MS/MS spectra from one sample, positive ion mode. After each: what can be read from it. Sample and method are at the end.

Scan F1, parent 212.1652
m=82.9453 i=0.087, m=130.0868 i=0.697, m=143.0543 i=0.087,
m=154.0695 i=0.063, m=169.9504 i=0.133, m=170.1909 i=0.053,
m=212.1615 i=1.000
Tentative formulas, best first: C12H22NO2+, score 0.23. Retention time: 11.4 min.

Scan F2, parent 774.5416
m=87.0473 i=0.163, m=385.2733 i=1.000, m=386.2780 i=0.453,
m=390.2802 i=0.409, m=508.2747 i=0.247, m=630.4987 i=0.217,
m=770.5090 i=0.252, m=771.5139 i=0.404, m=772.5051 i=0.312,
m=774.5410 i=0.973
Tentative composition C45H77NO7P+. Retention time: 11.4 min.

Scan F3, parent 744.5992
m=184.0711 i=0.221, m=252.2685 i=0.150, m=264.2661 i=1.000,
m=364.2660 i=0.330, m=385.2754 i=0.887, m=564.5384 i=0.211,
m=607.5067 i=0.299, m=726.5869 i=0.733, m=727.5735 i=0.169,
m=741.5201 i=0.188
Composition C42H82NO9+; not identified further. Estimated probability 0.99. Retention time: 11.4 min.
Peak assignments: 252.2685: C17H34N+; 364.2660: C25H34NO+; 385.2754: C25H37O3+; 564.5384: C36H70NO3+ loss of C6H12O6; 726.5869: C42H80NO8+ loss of H2O; 727.5735: C42H79O9+ loss of NH3

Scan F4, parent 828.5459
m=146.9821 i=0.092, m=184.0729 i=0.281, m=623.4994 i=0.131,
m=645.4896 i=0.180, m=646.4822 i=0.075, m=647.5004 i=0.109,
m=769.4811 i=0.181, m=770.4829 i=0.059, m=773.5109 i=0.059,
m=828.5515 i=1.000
Tentative composition C46H80NNaO8P+. A better scan would help confirm this. Estimated probability 0.73. Retention time: 11.5 min.
Peak assignments: 146.9821: C2H5NaO4P+; 769.4811: C43H71NaO8P+ loss of C3H9N; 828.5515: C46H80NNaO8P+ (precursor)

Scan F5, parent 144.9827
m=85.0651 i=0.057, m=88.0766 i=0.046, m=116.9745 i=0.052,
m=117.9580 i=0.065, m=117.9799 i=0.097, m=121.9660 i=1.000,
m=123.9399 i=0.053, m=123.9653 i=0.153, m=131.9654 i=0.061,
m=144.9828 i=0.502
Reads as inorganic or metal-containing ion. Estimated probability 0.80. Retention time: 11.5 min.

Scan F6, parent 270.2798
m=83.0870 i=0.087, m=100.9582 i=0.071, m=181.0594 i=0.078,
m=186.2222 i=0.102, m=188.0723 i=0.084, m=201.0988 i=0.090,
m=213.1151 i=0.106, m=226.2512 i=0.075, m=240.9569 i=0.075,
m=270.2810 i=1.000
Tentative composition C17H36NO+. Retention time: 11.5 min.

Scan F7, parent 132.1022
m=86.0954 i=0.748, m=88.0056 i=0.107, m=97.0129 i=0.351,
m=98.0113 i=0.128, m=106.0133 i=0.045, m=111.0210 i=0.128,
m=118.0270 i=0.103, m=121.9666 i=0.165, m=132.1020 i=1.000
Likely formula C6H13NO2 ([M+H]+, ion C6H14NO2+). Retention time: 11.6 min.

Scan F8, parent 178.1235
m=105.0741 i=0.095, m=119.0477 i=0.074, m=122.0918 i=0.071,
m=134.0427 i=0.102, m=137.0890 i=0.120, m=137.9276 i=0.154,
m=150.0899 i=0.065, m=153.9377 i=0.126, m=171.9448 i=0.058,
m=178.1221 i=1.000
Tentative composition C11H16NO+. Retention time: 11.6 min.

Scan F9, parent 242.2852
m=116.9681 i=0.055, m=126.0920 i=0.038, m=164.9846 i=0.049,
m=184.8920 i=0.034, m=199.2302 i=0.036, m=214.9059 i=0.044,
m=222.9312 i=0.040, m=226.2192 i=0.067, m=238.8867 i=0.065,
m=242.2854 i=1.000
Tentative composition C16H36N+. A better scan would help confirm this. Retention time: 11.6 min.

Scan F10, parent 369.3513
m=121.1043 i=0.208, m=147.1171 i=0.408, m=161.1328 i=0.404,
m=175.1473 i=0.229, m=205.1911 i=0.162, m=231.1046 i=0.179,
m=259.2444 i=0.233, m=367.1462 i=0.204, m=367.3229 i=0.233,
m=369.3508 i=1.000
Tentative composition C27H45+. Retention time: 11.6 min.

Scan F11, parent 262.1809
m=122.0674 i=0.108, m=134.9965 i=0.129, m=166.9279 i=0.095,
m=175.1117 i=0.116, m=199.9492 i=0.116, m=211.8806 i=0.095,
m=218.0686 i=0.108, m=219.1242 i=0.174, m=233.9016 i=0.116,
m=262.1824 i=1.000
Tentative composition C16H24NO2+. A better scan would help confirm this. Retention time: 11.6 min.

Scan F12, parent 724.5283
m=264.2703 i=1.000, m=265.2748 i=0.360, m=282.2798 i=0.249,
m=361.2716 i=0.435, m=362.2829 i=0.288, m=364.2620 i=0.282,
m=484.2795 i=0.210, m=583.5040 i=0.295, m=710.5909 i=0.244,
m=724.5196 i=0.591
Tentative formulas, best first: C41H75NO7P+, score 0.40. Retention time: 11.8 min.

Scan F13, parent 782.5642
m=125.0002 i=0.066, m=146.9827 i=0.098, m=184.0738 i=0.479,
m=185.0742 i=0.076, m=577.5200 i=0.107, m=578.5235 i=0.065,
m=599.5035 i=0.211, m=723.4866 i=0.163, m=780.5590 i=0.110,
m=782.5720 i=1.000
Tentative composition C42H82NNaO8P+. Estimated probability 0.85. Retention time: 11.8 min.
Peak assignments: 146.9827: C2H5NaO4P+; 782.5720: C42H82NNaO8P+ (precursor)

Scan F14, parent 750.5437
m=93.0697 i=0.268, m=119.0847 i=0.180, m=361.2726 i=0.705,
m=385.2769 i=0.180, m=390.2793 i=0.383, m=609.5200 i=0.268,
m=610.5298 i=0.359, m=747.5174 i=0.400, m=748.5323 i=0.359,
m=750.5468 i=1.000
Likely formula C43H76NO7P ([M+H]+, ion C43H77NO7P+). Estimated probability 0.97. Retention time: 11.9 min.
Peak assignments: 93.0697: C7H9+; 119.0847: C9H11+; 361.2726: C23H37O3+; 610.5298: C37H73NO3P+ loss of C6H4O4; 750.5468: C43H77NO7P+ (precursor)

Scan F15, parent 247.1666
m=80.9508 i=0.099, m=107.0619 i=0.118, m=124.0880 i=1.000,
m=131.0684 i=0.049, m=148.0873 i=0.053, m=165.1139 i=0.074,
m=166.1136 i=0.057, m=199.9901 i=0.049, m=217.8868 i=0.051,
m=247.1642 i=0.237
Tentative composition C12H19N6+. A better scan would help confirm this. Estimated probability 0.88. Retention time: 11.9 min.
Peak assignments: 124.0880: C6H10N3+ loss of C6H9N3; 148.0873: C8H10N3+ loss of C4H9N3; 165.1139: C8H13N4+ loss of C4H6N2; 247.1642: C12H19N6+ (precursor)

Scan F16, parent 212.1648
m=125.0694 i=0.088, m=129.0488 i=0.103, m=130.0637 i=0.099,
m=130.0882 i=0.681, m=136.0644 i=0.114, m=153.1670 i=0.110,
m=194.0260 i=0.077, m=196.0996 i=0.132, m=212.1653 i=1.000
Tentative composition C12H22NO2+. Retention time: 12.0 min.

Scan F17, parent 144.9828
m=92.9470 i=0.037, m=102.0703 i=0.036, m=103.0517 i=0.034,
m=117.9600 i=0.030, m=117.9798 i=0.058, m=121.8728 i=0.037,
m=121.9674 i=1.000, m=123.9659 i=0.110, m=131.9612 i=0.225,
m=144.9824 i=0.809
Reads as inorganic or metal-containing ion. Estimated probability 0.80. Retention time: 12.0 min.

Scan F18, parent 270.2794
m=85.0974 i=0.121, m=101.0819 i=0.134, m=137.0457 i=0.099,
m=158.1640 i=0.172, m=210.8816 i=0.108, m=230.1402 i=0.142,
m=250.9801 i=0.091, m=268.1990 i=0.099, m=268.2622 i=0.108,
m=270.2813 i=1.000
Tentative composition C17H36NO+. A better scan would help confirm this. Retention time: 12.0 min.

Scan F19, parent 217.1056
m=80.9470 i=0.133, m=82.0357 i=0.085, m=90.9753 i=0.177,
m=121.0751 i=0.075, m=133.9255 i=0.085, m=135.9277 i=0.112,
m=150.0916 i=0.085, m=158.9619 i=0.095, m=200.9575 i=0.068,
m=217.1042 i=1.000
Reads as inorganic or metal-containing ion. A better scan would help confirm this. Estimated probability 0.78. Retention time: 12.1 min.

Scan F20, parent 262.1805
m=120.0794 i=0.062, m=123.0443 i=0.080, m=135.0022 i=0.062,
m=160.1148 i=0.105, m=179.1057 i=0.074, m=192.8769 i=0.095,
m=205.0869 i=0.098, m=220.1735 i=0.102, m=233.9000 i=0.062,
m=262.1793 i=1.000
Tentative composition C16H24NO2+. A better scan would help confirm this. Retention time: 12.2 min.

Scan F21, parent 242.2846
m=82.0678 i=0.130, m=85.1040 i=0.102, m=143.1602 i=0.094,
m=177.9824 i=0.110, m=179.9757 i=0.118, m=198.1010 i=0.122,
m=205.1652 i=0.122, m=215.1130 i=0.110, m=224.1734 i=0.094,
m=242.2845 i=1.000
Tentative composition C16H36N+. Retention time: 12.3 min.

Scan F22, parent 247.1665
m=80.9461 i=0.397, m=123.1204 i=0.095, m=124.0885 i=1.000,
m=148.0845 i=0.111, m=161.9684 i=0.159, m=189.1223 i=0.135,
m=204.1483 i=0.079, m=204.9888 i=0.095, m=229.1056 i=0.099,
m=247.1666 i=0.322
Tentative composition C12H19N6+. A better scan would help confirm this. Much of the strong signal is not assigned to this ion. Retention time: 12.5 min.

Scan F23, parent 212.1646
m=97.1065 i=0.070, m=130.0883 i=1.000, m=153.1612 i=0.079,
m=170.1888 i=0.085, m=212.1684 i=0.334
Tentative composition C12H22NO2+. A better scan would help confirm this. Much of the strong signal is not assigned to this ion. Retention time: 12.5 min.

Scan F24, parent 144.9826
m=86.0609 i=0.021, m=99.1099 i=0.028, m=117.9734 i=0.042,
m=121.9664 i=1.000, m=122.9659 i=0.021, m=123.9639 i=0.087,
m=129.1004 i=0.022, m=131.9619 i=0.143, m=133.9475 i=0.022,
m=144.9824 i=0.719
Reads as inorganic or metal-containing ion. Estimated probability 0.80. Retention time: 12.6 min.

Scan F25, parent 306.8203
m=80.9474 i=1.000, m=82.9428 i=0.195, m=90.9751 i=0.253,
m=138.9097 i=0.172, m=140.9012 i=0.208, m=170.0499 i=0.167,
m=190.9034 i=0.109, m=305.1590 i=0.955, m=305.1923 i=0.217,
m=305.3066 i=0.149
Reads as inorganic or metal-containing ion. Estimated probability 0.80. Retention time: 12.6 min.

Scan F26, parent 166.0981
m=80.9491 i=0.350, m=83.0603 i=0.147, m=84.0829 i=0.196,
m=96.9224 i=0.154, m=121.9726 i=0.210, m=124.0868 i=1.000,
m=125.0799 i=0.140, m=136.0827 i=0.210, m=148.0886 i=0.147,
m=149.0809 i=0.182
Tentative composition C8H12N3O+. A better scan would help confirm this. Retention time: 12.6 min.

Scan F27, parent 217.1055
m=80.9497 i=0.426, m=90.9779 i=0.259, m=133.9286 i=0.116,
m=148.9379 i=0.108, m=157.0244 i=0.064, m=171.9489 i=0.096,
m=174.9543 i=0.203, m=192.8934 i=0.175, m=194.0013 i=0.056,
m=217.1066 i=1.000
Reads as inorganic or metal-containing ion. A better scan would help confirm this. Estimated probability 0.78. Retention time: 12.6 min.

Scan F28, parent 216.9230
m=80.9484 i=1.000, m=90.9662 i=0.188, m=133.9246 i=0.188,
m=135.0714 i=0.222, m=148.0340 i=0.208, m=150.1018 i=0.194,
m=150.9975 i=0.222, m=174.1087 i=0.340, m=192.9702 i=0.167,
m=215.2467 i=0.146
Likely salt cluster ion: C2H2O4ClNa4+. A better scan would help confirm this. Estimated probability 0.95. Retention time: 12.7 min.

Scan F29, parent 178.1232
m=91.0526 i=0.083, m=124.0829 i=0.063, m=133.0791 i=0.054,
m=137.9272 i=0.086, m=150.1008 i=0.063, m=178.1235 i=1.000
Tentative composition C11H16NO+. Retention time: 12.7 min.

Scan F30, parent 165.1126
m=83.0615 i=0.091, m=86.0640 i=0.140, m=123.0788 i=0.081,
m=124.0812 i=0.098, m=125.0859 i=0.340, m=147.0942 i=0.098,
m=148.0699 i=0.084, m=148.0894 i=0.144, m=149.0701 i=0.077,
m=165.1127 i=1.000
Tentative composition C8H13N4+. A better scan would help confirm this. Retention time: 12.8 min.

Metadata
Source: Mus musculus
Mass spectrometer: Bruker impact HD (Q-TOF)
Preparation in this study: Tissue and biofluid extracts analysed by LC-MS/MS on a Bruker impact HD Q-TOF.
Time: embryonic day 17.5
Data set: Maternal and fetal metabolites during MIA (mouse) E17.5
Tags: Microbiome, pregnancy, fetomaternal
